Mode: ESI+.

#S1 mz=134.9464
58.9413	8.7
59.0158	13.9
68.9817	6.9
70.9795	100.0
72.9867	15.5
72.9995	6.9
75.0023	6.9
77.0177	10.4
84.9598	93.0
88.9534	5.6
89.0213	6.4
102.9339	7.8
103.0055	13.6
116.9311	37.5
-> Likely inorganic or metal-containing ion. Estimated probability 0.80. tR 10.4 min.

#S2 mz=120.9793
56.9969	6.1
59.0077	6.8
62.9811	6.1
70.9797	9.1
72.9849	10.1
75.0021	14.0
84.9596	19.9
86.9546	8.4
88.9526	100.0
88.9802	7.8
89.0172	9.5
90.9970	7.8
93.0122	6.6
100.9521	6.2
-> Mass differences fit CH4O to 88.9526. No confident formula. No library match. tR 9.5 min.

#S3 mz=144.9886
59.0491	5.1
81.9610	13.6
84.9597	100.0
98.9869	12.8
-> Likely inorganic or metal-containing ion. Estimated probability 0.80. tR 9.8 min.

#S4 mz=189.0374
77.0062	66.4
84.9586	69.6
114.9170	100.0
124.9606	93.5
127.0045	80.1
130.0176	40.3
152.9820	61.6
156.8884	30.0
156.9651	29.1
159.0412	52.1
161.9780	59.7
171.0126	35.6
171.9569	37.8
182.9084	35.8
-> No confident formula. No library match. tR 10.0 min.

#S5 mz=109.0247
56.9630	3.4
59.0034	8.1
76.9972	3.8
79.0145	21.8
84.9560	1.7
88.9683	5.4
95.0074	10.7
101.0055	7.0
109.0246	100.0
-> Mass differences fit CH2O to 79.0145, CH4O to 76.9972. No confident formula. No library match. tR 10.2 min.

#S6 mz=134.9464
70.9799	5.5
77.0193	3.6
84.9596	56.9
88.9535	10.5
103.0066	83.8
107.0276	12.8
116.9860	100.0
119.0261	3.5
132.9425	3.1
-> Likely inorganic or metal-containing ion. Estimated probability 0.80. tR 9.6 min.

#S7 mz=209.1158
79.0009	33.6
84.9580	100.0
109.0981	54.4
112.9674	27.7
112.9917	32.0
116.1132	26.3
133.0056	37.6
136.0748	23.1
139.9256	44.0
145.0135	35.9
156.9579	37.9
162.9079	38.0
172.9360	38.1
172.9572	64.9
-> No confident formula. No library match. tR 9.5 min.

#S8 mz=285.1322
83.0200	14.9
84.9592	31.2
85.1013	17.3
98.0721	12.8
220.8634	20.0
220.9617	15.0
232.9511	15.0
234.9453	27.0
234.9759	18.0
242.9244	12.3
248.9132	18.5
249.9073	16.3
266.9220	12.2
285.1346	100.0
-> No confident formula. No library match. tR 10.0 min.

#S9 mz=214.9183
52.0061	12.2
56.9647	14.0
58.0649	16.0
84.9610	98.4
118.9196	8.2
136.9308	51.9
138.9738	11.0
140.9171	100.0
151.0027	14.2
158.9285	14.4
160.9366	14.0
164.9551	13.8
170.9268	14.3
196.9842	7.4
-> Likely inorganic or metal-containing ion. Estimated probability 0.80. tR 9.8 min.

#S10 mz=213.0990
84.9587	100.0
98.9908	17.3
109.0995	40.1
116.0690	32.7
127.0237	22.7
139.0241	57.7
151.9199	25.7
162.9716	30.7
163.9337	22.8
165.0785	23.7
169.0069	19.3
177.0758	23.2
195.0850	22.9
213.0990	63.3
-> Mass differences fit 2 H2O to 177.0758. No confident formula. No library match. tR 9.5 min.

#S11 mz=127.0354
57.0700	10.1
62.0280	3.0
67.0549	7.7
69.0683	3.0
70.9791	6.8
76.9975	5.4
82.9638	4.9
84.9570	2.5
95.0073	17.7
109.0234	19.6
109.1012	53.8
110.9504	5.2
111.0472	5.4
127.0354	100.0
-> Mass differences fit H2O to 109.0234. No confident formula. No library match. tR 9.6 min.

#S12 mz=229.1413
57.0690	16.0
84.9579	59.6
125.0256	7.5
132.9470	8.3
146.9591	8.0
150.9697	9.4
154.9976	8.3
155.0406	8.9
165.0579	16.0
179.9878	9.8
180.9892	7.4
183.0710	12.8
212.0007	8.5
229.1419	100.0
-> No confident formula. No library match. tR 9.5 min.

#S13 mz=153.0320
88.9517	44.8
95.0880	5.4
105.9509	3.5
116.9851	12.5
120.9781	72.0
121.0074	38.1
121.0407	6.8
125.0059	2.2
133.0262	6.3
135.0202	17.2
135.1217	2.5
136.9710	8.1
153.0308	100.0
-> Likely inorganic or metal-containing ion. A better scan would help confirm this. Estimated probability 0.76. tR 10.0 min.

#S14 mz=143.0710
55.0549	100.0 [C4H7+ (loss of C3H4O3)]
57.0344	10.8 [C3H5O+ (loss of C4H6O2)]
67.0549	7.6 [C5H7+ (loss of C2H4O3)]
70.9809	7.9
73.0648	17.9 [C4H9O+ (loss of C3H2O2)]
74.9295	12.0
83.0197	10.6
83.0504	24.7 [C5H7O+ (loss of C2H4O2)]
84.9590	17.2
111.0446	11.8 [C6H7O2+ (loss of CH4O)]
115.0761	19.7 [C6H11O2+ (loss of CO)]
116.0609	5.8
124.9205	12.4
124.9942	9.9
-> Ion formula C7H11O3+; adduct and structure open. Estimated probability 1.00. tR 10.0 min.
Structure candidates, most likely first: Methyl hexanedioate, COC(=O)CCCCC(=O)O as [M+H-H2O]+ 21% | 5-oxopent-3-enyl acetate, CC(=O)OCCC=CC=O as [M+H]+ 3% | methyl (E)-3-(3-methyloxiran-2-yl)prop-2-enoate, COC(=O)C=CC1OC1C as [M+H]+ 3% | other 73%

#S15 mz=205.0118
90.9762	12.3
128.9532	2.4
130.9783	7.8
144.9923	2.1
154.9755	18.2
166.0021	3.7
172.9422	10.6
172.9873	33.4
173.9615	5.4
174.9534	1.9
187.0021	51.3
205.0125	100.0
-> Ion formula probably C3H10O8P+. This ion alone may not settle the call. tR 10.1 min.

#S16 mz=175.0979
55.0549	32.8 [C4H7+]
56.9654	22.1
73.0653	58.0 [C4H9O+]
83.0504	62.7 [C5H7O+ (loss of C3H8O3)]
84.9592	100.0
97.0630	20.9
100.9918	14.5
111.0442	98.6 [C6H7O2+ (loss of C2H8O2)]
115.0743	99.1 [C6H11O2+ (loss of C2H4O2)]
126.9614	43.3
140.9254	23.4
143.0708	44.7 [C7H11O3+ (loss of CH4O)]
151.9241	15.0
158.9767	14.4
-> Ion formula probably C8H15O4+. Estimated probability 0.69. tR 10.0 min.
Structure candidates for C8H14O4 [M+H]+, most likely first: Dimethyl adipate, COC(=O)CCCCC(=O)OC 32% | Arlasolve DMI, COC1COC2C(OC)COC12 5% | 1,4-dimethoxybut-2-en-1-yl acetate, COCC=CC(OC)OC(C)=O 4% | other 59%

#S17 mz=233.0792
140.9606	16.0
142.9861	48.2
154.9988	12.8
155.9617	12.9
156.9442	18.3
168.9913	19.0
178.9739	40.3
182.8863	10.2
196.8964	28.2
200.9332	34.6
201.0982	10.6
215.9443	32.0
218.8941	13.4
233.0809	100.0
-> Ion formula C11H14NaO4+; adduct and structure open. This ion alone may not settle the call. Some main peaks are unassigned, so the spectrum may be mixed. tR 10.3 min.

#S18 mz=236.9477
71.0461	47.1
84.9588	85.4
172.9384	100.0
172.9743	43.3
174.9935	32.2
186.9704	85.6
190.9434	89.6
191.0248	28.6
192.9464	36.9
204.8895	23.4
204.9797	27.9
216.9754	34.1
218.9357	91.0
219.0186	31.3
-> Mass differences fit H2O to 218.9357. No confident formula. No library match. tR 10.2 min.

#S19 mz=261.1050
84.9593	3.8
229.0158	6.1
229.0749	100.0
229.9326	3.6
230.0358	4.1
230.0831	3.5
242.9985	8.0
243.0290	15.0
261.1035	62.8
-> Ranked ion formulas (unconfirmed): C17H13N2O+ 0.10. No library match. tR 9.5 min.

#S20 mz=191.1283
70.9808	5.2
73.0653	100.0 [C4H9O+]
81.9516	9.3
84.9587	35.4
101.0605	60.3 [C5H9O2+ (loss of C4H10O2)]
114.9790	8.8
127.9575	4.4
128.9427	4.0
133.0956	3.3
136.9595	5.5
148.0112	3.8
160.0199	3.3
161.0406	3.5
172.9329	14.0
-> Ion C9H19O4+, likely [M+H]+ of C9H18O4; structure open. A better scan would help confirm this. Estimated probability 0.92. tR 9.9 min.
Structure candidates for C9H18O4 [M+H]+, most likely first: 1-(1-methoxypropan-2-yloxy)propan-2-yl acetate, COCC(C)OCC(C)OC(C)=O 39% | 2-(1-methoxypropan-2-yloxy)propyl acetate, COCC(C)OC(C)COC(C)=O 6% | 2-(2-methoxypropoxy)propyl acetate, COC(C)COC(C)COC(C)=O 4% | other 51%

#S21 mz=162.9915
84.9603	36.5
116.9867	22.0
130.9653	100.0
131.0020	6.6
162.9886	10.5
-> Likely inorganic or metal-containing ion. Estimated probability 0.80. tR 9.8 min.

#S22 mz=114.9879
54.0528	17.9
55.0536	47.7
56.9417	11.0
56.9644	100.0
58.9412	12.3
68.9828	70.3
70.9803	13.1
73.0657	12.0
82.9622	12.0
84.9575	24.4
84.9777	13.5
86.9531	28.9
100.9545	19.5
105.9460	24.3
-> Likely inorganic or metal-containing ion. A better scan would help confirm this. Estimated probability 0.78. tR 9.9 min.

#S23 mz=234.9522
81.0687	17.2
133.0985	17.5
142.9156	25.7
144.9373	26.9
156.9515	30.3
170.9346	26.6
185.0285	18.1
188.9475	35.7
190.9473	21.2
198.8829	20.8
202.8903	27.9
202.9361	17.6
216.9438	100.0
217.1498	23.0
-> Mass differences fit CH2O2 to 188.9475, CH2O2 + H2O to 170.9346. No confident formula. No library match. tR 9.7 min.

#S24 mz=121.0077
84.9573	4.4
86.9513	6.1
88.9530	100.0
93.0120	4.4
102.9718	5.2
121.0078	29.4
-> Likely inorganic or metal-containing ion. Estimated probability 0.80. tR 10.4 min.

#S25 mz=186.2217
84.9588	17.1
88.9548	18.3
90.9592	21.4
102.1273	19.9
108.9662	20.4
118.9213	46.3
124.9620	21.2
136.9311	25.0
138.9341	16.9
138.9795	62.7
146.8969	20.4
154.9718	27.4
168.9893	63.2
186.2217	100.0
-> Ion formula probably C12H28N+. Some main peaks are unassigned, so the spectrum may be mixed. tR 10.3 min.

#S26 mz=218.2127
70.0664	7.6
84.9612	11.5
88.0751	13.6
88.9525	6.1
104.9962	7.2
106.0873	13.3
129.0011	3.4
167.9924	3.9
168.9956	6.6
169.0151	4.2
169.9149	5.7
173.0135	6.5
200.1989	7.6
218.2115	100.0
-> Ion formula probably C12H28NO2+. tR 9.8 min.

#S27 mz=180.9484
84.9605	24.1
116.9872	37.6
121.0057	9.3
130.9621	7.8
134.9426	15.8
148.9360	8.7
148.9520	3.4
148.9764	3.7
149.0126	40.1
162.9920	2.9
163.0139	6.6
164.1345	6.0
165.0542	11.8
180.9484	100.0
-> Likely calcium adduct ion: CaC2H5O5S+. Estimated probability 0.63. tR 9.8 min.

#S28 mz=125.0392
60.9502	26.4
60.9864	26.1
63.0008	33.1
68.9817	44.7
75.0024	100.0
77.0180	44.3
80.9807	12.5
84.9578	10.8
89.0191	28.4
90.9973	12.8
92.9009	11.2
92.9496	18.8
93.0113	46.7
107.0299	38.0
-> Likely aluminium adduct ion: AlC2H10O4+. Estimated probability 0.68. tR 9.9 min.

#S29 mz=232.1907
57.0696	20.5 [C4H9+]
71.0857	14.3 [C5H11+]
73.0261	29.8
73.0637	9.9 [C4H9O+]
74.0621	8.2
84.9576	9.7
91.0541	7.7 [C7H7+]
96.9951	17.6
102.0552	24.2 [C4H8NO2+]
116.0697	100.0 [C5H10NO2+]
168.0211	9.3
181.0485	11.9
182.9334	14.4
232.1914	93.4 [C12H26NO3+ precursor]
-> Ion C12H26NO3+, likely [M+H]+ of C12H25NO3; structure open. Estimated probability 0.78. tR 10.3 min.

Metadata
MS platform: 6545 Q-TOF LC/MS
Study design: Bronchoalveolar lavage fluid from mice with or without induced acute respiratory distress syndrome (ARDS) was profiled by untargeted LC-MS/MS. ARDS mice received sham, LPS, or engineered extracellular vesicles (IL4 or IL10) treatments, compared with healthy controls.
Run type: blank
Study: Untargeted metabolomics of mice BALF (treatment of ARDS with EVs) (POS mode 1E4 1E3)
